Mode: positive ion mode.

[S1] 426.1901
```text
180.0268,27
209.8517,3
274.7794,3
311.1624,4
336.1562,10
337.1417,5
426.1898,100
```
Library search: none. Tentative formulas, best first: C17H33NO9P+ 0.20. It comes off at 770 s.

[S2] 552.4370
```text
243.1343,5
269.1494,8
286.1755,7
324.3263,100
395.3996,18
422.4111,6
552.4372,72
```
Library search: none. Tentative formulas, best first: C31H58N3O5+ 0.70. If right, neutral C31H57N3O5, [M+H]+. If C31H58N3O5+: main product ions: 422.4111 C26H52N3O+, 395.3996 C25H51N2O+, 324.3263 C21H42NO+, 286.1755 C13H24N3O4+, 269.1494 C13H21N2O4+, 243.1343 C11H19N2O4+. It comes off at 1199 s.

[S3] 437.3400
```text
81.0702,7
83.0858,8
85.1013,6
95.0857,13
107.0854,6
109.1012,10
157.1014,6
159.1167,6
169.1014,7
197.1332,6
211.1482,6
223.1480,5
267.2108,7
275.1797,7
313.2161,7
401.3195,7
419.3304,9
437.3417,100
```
Composition C30H45O2+; not identified further. A better scan would help confirm this. (p = 0.95). It comes off at 1104 s.
Annotated peaks: 81.0702: C6H9+ | 83.0858: C6H11+ | 85.1013: C6H13+ | 95.0857: C7H11+ | 107.0854: C8H11+ | 109.1012: C8H13+ | 157.1014: C12H13+ | 159.1167: C12H15+ | 169.1014: C13H13+ | 197.1332: C15H17+ | 211.1482: C16H19+ | 223.1480: C17H19+ | 267.2108: C20H27+ loss of C10H18O2 | 313.2161: C21H29O2+ loss of C9H16 | 401.3195: C30H41+ loss of 2 H2O | 419.3304: C30H43O+ loss of H2O | 437.3417: precursor

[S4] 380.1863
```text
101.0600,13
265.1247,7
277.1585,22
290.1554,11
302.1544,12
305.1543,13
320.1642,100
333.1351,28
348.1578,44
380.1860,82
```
Ion C23H26NO4+, likely [M+H]+ of C23H25NO4; structure open. (p = 0.80). It comes off at 852 s.
Annotated peaks: 101.0600: C5H9O2+ | 277.1585: C20H21O+ loss of C3H5NO3 | 290.1554: C20H20NO+ loss of C3H6O3 | 302.1544: C21H20NO+ loss of C2H6O3 | 305.1543: C21H21O2+ loss of C2H5NO2 | 320.1642: C21H22NO2+ loss of C2H4O2 | 333.1351: C21H19NO3+• | 380.1860: precursor

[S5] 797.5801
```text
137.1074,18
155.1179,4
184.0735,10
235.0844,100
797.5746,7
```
Probably PC 36:5, C44H78NO8P, as [M+NH4]+. This ion alone may not settle the call. (p = 0.78). It comes off at 1174 s.
Annotated peaks: 137.1074: C8H13N2+ | 155.1179: C8H15N2O+ | 184.0735: C5H15NO4P+ | 235.0844: C8H16N2O4P+ | 797.5746: precursor

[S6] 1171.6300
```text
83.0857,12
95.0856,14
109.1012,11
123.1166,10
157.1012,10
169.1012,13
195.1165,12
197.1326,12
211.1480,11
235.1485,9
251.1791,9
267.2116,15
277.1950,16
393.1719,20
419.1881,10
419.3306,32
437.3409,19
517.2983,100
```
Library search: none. Formula: undetermined. By mass alone: 169.1012 C13H13+, 157.1012 C12H13+, 123.1166 C9H15+, 109.1012 C8H13+, 95.0856 C7H11+, 83.0857 C6H11+. It comes off at 1099 s.

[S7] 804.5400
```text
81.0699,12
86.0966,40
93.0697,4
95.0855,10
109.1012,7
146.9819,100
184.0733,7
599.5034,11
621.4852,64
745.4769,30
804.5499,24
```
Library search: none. Formula: undetermined. By mass alone: 109.1012 C8H13+, 95.0855 C7H11+, 86.0966 C5H12N+, 81.0699 C6H9+. It comes off at 1095 s.

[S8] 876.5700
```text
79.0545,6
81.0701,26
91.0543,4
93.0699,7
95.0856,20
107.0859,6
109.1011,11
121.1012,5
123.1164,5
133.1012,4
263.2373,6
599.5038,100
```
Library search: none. Formula: undetermined. By mass alone: 123.1164 C9H15+, 121.1012 C9H13+, 109.1011 C8H13+, 107.0859 C8H11+, 95.0856 C7H11+, 93.0699 C7H9+, 81.0701 C6H9+, 79.0545 C6H7+. It comes off at 1117 s.

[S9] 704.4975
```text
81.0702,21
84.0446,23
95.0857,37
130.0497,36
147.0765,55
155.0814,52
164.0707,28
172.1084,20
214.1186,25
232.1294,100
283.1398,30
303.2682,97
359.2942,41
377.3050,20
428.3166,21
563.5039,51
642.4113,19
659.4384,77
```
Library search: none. Formula: undetermined. Losses from the precursor: C2H7N to 659.4384. By mass alone: 147.0765 C5H11N2O3+, 130.0497 C5H8NO3+, 95.0857 C7H11+, 84.0446 C4H6NO+, 81.0702 C6H9+. Commonly read as 84.0446 (glutamate or glutamine fragment), though other structures fit. It comes off at 1046 s.

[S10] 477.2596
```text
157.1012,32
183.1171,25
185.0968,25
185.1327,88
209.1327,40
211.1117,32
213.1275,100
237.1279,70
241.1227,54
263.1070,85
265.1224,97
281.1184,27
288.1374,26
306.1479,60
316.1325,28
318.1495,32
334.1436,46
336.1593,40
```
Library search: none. Formula: undetermined. By mass alone: 157.1012 C12H13+. It comes off at 808 s.

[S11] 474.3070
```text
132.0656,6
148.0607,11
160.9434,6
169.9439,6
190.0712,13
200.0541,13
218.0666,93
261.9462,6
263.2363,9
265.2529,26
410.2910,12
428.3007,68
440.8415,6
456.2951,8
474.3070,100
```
Best ion formula, uncertain: C24H44NO8+. (p = 0.77). It comes off at 975 s.
Annotated peaks: 132.0656: C5H10NO3+ | 148.0607: C5H10NO4+ | 190.0712: C7H12NO5+ | 218.0666: C8H12NO6+ | 263.2363: C18H31O+ | 265.2529: C18H33O+ | 410.2910: C23H40NO5+ loss of CH2O2 + H2O | 428.3007: C23H42NO6+ loss of CH2O2 | 456.2951: C24H42NO7+ loss of H2O | 474.3070: precursor

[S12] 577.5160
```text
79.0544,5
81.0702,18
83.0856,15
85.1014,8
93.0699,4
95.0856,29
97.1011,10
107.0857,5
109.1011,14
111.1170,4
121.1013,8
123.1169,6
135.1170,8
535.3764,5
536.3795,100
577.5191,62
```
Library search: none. Formula: undetermined. By mass alone: 135.1170 C10H15+, 123.1169 C9H15+, 121.1013 C9H13+, 109.1011 C8H13+, 97.1011 C7H13+, 95.0856 C7H11+, 85.1014 C6H13+, 83.0856 C6H11+, 81.0702 C6H9+. It comes off at 1192 s.

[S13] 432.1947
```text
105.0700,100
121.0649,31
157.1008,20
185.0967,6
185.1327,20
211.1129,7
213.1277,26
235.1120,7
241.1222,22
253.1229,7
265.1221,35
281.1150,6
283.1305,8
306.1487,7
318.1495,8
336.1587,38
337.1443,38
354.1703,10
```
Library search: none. Tentative formulas, best first: C22H30N3O4S+ 0.11. By mass alone: 157.1008 C12H13+, 121.0649 C8H9O+, 105.0700 C8H9+. It comes off at 755 s.

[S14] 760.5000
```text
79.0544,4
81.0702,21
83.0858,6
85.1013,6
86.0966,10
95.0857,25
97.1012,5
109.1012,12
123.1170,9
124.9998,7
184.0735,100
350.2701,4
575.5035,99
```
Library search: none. Formula: undetermined. By mass alone: 123.1170 C9H15+, 109.1012 C8H13+, 97.1012 C7H13+, 95.0857 C7H11+, 86.0966 C5H12N+, 85.1013 C6H13+, 83.0858 C6H11+, 81.0702 C6H9+. It comes off at 1052 s.

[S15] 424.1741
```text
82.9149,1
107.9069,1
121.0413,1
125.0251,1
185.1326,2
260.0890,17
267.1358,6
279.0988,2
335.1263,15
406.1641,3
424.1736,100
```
Ion C22H27NNaO6+, likely [M+Na]+ of C22H27NO6; structure open. (p = 0.71). It comes off at 873 s.
Annotated peaks: 185.1326: C14H17+ | 260.0890: C12H15NNaO4+ loss of C10H12O2 | 267.1358: C16H20NaO2+ loss of C6H7NO4 | 279.0988: C16H16NaO3+ loss of C6H11NO3 | 335.1263: C19H20NaO4+ loss of C3H7NO2 | 406.1641: C22H25NNaO5+ loss of H2O | 424.1736: precursor

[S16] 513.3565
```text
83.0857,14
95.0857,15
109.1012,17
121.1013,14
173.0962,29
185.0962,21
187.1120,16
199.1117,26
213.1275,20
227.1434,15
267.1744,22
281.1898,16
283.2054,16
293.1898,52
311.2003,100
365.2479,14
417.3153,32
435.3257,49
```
Ion C32H49O5+, likely [M+H]+ of C32H48O5; structure open. (p = 0.74). It comes off at 1132 s.
Possible structures for C32H48O5 [M+H]+ (probability): C=C(CCC(C)C1CC=C2C3=C(C(=O)C(OC(C)=O)C21C)C1(C)CC(O)C(O)C(C)(C)C1CC3)C(C)C (0.14) | C=C(CCC(C)C1CC(=O)C2=C3CCC4C(C)(CC(O)C(O)C4(C)C)C3=CC(OC(C)=O)C21C)C(C)C (0.03) | something else (0.83)
Annotated peaks: 83.0857: C6H11+ | 95.0857: C7H11+ | 109.1012: C8H13+ | 121.1013: C9H13+ | 173.0962: C12H13O+ | 185.0962: C13H13O+ | 187.1120: C13H15O+ | 199.1117: C14H15O+ | 213.1275: C15H17O+ | 227.1434: C16H19O+ | 267.1744: C19H23O+ | 281.1898: C20H25O+ | 283.2054: C20H27O+ | 293.1898: C21H25O+ | 311.2003: C21H27O2+ | 365.2479: C25H33O2+ loss of C7H16O3 | 417.3153: C30H41O+ loss of C2H8O4 | 435.3257: C30H43O2+ loss of C2H6O3

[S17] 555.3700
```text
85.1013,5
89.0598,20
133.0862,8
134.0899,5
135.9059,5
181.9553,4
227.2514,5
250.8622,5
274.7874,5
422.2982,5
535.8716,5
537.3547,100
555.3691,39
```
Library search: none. Formula: undetermined. By mass alone: 133.0862 C6H13O3+, 89.0598 C4H9O2+, 85.1013 C6H13+. Commonly read as 89.0598 (polyethylene glycol unit), though other structures fit. It comes off at 1148 s.

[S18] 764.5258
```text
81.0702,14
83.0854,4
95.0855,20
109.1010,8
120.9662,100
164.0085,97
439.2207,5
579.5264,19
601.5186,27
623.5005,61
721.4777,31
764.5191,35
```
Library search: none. Formula: undetermined. By mass alone: 109.1010 C8H13+, 95.0855 C7H11+, 81.0702 C6H9+. It comes off at 1152 s.

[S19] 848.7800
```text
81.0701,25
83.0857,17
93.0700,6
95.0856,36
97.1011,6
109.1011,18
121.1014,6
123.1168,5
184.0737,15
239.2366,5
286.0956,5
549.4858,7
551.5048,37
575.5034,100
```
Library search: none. Formula: undetermined. By mass alone: 123.1168 C9H15+, 121.1014 C9H13+, 109.1011 C8H13+, 97.1011 C7H13+, 95.0856 C7H11+, 93.0700 C7H9+, 83.0857 C6H11+, 81.0701 C6H9+. It comes off at 1131 s.

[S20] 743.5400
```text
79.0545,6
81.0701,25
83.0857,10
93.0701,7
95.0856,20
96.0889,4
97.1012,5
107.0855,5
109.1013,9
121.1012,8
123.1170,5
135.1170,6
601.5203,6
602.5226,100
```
Best ion formula, uncertain: C41H77NO8P+. The selected precursor is its M+1 isotope peak. It comes off at 1138 s.

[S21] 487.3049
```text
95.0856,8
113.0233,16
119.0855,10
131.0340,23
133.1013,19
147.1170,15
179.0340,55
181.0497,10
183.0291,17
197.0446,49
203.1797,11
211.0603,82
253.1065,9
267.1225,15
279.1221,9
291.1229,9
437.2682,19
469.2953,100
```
Ion C29H43O6+, likely [M+H]+ of C29H42O6; structure open. (p = 0.88). It comes off at 1094 s.
Possible structures for C29H42O6 [M+H]+ (probability): C=C1CCC2C(C)(CCC=C(C)C)C(O)CCC2(C)C1Cc1c(OC)oc(C)c(C(=O)OC)c1=O (0.47) | something else (0.53)
Annotated peaks: 95.0856: C7H11+ | 113.0233: C5H5O3+ | 119.0855: C9H11+ | 131.0340: C5H7O4+ | 133.1013: C10H13+ | 147.1170: C11H15+ | 179.0340: C9H7O4+ | 181.0497: C9H9O4+ | 183.0291: C8H7O5+ | 197.0446: C9H9O5+ | 203.1797: C15H23+ | 211.0603: C10H11O5+ | 253.1065: C13H17O5+ | 267.1225: C14H19O5+ | 279.1221: C15H19O5+ | 291.1229: C16H19O5+ loss of C13H24O | 437.2682: C28H37O4+ loss of CH6O2 | 469.2953: C29H41O5+ loss of H2O

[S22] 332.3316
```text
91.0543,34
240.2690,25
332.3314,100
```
[M]+ of C23H42N; a weak lead is Benzyl-dimethyl-tetradecylammonium, CCCCCCCCCCCCCC[N+](C)(C)Cc1ccccc1 or something close to it. (p = 0.63). It comes off at 1039 s.
Possible structures (probability): Benzyl-dimethyl-tetradecylammonium, CCCCCCCCCCCCCC[N+](C)(C)Cc1ccccc1 as [M]+ (0.63) | Piptamine(antibiotic), CCCCCCCCCCCCCCCN(C)Cc1ccccc1 as [M+H]+ (0.05) | N-benzylhexadecan-1-amine, CCCCCCCCCCCCCCCCNCc1ccccc1 as [M+H]+ (0.04) | something else (0.28)
Annotated peaks: 91.0543: C7H7+ | 240.2690: C16H34N+ loss of C7H8 | 332.3314: precursor

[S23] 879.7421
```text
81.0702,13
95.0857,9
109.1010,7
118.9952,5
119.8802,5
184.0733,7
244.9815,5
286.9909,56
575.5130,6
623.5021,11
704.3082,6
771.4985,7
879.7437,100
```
Best ion formula, uncertain: C57H99O6+. A better scan would help confirm this. It comes off at 1059 s.

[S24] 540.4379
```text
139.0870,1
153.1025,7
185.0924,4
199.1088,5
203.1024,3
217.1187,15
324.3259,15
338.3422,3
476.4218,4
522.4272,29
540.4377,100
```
Best ion formula, uncertain: C30H58N3O5+. (p = 0.70). It comes off at 1024 s.
Annotated peaks: 139.0870: C7H11N2O+ | 153.1025: C8H13N2O+ | 185.0924: C8H13N2O3+ | 199.1088: C9H15N2O3+ | 203.1024: C8H15N2O4+ | 217.1187: C9H17N2O4+ | 324.3259: C21H42NO+ | 338.3422: C22H44NO+ | 476.4218: C29H54N3O2+ loss of CH2O2 + H2O | 522.4272: C30H56N3O4+ loss of H2O | 540.4377: precursor

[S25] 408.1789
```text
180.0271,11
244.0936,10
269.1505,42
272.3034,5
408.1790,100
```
Best ion formula, uncertain: C22H27NNaO5+. (p = 0.62). It comes off at 824 s.
Annotated peaks: 180.0271: C6H7NNaO4+ | 244.0936: C12H15NNaO3+ loss of C10H12O2 | 269.1505: C16H22NaO2+ loss of C6H5NO3 | 408.1790: precursor

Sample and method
Organism or sample type: Fusarium culmorum
Instrument: Q-Exactive
Preparation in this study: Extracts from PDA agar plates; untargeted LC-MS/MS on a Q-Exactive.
Medium: PDA agar
Treatment: monoculture
Dataset: Fusarium - Serratia Interaction
